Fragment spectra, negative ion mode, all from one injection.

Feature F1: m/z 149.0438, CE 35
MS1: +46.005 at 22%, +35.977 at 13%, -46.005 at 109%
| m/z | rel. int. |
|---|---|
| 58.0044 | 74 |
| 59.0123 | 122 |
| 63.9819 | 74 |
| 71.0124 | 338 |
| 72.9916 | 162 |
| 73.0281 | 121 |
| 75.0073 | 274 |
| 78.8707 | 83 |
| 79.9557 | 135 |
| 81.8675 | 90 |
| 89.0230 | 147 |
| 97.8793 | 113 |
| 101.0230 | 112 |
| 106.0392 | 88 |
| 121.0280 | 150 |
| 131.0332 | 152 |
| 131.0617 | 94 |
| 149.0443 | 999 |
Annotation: Losses from the precursor: H2O to 131.0332, HNCO to 106.0392, C2H4O2 to 89.0230. No formula scored well. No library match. Eluted at 4.9 min.

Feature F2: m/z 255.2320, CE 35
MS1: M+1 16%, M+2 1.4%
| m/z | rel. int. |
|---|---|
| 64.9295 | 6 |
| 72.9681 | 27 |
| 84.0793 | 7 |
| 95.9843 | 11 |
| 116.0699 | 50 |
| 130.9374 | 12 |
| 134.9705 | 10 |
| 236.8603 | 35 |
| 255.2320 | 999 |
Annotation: Best ion formula, uncertain: C16H31O2-. Eluted at 4.9 min.

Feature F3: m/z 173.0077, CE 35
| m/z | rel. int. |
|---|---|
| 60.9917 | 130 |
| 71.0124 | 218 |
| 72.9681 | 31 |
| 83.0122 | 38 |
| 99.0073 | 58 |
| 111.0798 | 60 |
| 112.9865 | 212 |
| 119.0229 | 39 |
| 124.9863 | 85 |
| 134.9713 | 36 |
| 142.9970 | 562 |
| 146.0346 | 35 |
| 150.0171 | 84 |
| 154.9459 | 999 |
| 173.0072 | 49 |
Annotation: Ion formula C6H5O6-; adduct and structure open. A better scan would help confirm this. Some main peaks are unassigned, so the spectrum may be mixed. The spectrum may be mixed. Eluted at 5.1 min.

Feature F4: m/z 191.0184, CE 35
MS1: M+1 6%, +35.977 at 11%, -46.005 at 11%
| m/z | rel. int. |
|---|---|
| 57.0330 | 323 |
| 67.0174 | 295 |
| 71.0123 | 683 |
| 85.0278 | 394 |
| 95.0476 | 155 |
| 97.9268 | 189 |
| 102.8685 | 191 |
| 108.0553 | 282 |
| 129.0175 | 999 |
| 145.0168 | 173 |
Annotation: Ion formula C6H7O7-; adduct and structure open. Some main peaks are unassigned, so the spectrum may be mixed. Eluted at 5.1 min.

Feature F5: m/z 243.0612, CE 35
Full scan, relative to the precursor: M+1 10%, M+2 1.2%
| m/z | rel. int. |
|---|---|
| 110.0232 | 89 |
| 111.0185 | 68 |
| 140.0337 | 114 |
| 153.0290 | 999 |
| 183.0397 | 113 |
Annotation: Ion formula C9H11N2O6-; adduct and structure open. Eluted at 5.3 min.

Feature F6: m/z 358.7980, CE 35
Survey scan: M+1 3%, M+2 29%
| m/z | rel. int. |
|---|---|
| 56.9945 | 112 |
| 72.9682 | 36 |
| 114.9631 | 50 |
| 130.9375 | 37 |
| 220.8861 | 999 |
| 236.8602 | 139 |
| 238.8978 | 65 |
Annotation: Reads as inorganic or metal-containing ion. Eluted at 5.3 min.

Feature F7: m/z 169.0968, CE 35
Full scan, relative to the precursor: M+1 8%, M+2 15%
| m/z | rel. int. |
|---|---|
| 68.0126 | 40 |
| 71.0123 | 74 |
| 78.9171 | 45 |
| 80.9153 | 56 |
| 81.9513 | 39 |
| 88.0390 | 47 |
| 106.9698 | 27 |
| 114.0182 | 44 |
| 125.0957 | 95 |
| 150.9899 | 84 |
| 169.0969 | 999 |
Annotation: Best ion formula, uncertain: C8H13N2O2-. The call may need more than this one scan. Eluted at 5.4 min.

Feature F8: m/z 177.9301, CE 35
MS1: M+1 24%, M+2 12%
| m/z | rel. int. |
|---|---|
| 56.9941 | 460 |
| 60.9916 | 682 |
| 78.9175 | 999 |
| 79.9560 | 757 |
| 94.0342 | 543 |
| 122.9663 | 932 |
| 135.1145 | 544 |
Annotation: Reads as inorganic or metal-containing ion. Eluted at 5.4 min.

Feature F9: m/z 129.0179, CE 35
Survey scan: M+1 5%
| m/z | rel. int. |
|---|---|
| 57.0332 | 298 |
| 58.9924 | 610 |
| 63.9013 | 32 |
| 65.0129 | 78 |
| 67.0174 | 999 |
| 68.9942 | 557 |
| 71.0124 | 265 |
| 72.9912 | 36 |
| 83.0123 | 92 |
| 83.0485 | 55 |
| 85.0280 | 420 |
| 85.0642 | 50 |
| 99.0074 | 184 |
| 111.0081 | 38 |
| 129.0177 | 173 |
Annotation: Losses from the precursor: CH2O to 99.0074, CO2 to 85.0280. No formula scored well. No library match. Eluted at 5.4 min.

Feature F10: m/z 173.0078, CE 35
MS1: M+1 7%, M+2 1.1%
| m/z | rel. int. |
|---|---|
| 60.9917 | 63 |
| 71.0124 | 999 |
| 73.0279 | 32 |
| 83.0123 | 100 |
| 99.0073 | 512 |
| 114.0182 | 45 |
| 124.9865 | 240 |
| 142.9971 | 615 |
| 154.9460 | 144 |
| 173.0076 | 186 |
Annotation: Ion formula C6H5O6-; adduct and structure open. A better scan would help confirm this. Eluted at 5.5 min.

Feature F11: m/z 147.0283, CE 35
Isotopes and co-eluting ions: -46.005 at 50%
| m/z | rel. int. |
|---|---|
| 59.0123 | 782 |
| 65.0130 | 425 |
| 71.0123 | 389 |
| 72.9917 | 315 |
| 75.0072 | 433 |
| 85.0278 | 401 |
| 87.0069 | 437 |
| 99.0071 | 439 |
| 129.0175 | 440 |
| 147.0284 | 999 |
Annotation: Ion formula C5H7O5-; adduct and structure open. Some main peaks are unassigned, so the spectrum may be mixed. Eluted at 5.5 min.

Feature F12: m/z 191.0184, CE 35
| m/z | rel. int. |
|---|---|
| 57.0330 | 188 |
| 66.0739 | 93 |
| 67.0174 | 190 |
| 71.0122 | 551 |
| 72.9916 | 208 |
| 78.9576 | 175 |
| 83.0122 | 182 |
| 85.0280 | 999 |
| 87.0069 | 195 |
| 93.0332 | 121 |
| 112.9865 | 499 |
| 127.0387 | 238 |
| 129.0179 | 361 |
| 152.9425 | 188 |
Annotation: Ion formula C6H7O7-; adduct and structure open. A better scan would help confirm this. The spectrum may be mixed. Eluted at 5.6 min.

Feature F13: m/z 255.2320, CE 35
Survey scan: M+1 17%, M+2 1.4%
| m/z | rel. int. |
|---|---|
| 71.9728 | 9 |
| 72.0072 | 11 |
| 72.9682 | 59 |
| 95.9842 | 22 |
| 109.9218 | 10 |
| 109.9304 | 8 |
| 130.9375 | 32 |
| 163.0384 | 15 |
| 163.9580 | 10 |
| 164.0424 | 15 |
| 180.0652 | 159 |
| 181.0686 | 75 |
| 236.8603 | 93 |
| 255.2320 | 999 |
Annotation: Ion C16H31O2-, likely [M-H]- of C16H32O2; structure open. Eluted at 5.6 min.

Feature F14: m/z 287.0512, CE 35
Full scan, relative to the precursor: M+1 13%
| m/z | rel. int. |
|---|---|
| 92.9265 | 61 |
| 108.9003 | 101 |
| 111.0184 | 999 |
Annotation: Reads as inorganic or metal-containing ion. Eluted at 5.6 min.

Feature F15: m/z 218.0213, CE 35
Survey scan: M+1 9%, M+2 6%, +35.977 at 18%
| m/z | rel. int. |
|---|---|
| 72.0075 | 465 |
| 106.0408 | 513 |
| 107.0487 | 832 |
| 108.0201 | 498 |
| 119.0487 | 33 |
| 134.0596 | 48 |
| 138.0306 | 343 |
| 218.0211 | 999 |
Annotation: Low-mass fragments fit 138.0306 C5H4N3O2-, 108.0201 C4H2N3O-. No formula scored well. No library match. Eluted at 5.6 min.

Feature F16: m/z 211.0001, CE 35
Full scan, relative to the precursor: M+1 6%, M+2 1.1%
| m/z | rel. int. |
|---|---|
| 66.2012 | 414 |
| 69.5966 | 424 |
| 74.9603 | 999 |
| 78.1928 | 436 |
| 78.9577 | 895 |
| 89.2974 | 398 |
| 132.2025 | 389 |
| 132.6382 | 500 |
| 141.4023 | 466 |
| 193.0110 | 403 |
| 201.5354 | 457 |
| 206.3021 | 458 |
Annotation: Ion formula C5H8O7P-; adduct and structure open. A better scan would help confirm this. Some main peaks are unassigned, so the spectrum may be mixed. Eluted at 5.7 min.

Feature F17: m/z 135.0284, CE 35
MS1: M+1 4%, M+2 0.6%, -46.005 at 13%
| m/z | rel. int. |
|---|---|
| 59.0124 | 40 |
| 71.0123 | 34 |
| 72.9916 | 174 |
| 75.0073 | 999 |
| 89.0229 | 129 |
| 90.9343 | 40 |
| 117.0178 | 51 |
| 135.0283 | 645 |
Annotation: Losses from the precursor: CH2O2 to 89.0229, C2H4O2 to 75.0073. No formula scored well. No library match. Eluted at 5.7 min.

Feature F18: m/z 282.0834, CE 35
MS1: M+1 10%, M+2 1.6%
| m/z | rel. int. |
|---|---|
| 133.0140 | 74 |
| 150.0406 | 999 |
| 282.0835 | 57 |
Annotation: Likely Guanosine, Nc1nc2c(ncn2C2OC(CO)C(O)C2O)c(=O)[nH]1 or a close isomer (C10H13N5O5, [M-H]-). Eluted at 5.8 min.
Candidates for C10H13N5O5 [M-H]-, with the chance of each: Guanosine, Nc1nc2c(ncn2C2OC(CO)C(O)C2O)c(=O)[nH]1: 26% | Nc1nc2c(ncn2C2(O)COC(CO)C2O)c(=O)[nH]1: 4% | something else: 70%
Peak formulas, by exact mass: 282.0835 = precursor | 150.0406 = C4H8NO5- | 133.0140 = C4H5O5-

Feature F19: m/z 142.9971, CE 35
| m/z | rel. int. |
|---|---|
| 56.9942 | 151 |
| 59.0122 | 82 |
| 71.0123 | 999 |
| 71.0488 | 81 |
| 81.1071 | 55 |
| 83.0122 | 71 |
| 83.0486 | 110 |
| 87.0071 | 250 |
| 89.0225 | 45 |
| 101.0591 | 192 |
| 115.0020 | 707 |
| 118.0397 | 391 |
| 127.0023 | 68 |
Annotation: Best ion formula, uncertain: C5H3O5-. A better scan would help confirm this. Some main peaks are unassigned, so the spectrum may be mixed. The spectrum may be mixed. Eluted at 5.9 min.

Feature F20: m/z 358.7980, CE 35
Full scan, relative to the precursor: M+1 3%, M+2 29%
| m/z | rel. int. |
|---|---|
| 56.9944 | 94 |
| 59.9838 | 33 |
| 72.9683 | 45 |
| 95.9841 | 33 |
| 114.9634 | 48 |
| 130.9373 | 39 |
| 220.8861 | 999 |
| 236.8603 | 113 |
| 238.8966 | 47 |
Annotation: Reads as inorganic or metal-containing ion. Eluted at 6.0 min.

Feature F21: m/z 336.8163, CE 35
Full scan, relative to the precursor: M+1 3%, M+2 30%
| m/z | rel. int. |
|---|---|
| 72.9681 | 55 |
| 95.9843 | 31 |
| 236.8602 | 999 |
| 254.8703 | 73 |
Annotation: Reads as inorganic or metal-containing ion. Eluted at 6.0 min.

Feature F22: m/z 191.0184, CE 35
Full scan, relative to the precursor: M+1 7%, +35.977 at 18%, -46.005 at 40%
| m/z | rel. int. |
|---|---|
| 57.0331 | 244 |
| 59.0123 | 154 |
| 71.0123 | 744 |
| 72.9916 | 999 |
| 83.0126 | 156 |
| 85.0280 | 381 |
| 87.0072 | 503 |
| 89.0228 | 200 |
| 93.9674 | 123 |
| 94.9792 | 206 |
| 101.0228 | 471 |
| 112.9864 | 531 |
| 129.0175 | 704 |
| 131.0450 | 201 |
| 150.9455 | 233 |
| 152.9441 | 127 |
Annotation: Ion formula C6H7O7-; adduct and structure open. A better scan would help confirm this. Some main peaks are unassigned, so the spectrum may be mixed. Eluted at 6.0 min.

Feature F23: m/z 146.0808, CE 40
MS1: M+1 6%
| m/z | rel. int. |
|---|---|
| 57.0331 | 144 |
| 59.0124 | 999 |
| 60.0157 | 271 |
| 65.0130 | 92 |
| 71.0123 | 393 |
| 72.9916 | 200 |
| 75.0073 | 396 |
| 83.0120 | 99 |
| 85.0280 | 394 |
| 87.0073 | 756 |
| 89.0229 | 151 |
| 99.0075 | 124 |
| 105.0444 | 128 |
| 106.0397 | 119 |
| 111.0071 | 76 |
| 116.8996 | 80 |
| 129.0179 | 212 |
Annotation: Ion formula C6H12NO3-; adduct and structure open. A better scan would help confirm this. Eluted at 6.1 min.

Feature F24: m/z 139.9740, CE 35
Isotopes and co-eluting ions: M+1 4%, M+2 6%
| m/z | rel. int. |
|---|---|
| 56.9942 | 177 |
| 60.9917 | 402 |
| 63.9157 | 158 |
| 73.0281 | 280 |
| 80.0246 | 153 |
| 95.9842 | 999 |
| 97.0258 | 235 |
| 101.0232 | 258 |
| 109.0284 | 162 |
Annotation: Losses from the precursor: CO2 to 95.9842. No formula scored well. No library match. Eluted at 6.1 min.

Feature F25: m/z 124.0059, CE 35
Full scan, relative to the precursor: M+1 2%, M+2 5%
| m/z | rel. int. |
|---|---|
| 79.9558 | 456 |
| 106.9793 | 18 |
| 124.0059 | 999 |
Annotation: Reads as inorganic or metal-containing ion. Eluted at 6.1 min.

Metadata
Sample origin: Mus musculus
Instrument: Thermo Q Exactive Orbitrap
Method: HILIC, polarity switching, 13C-glucose tracing
Material: placenta
Genotype: Akita (diabetic dam)
Run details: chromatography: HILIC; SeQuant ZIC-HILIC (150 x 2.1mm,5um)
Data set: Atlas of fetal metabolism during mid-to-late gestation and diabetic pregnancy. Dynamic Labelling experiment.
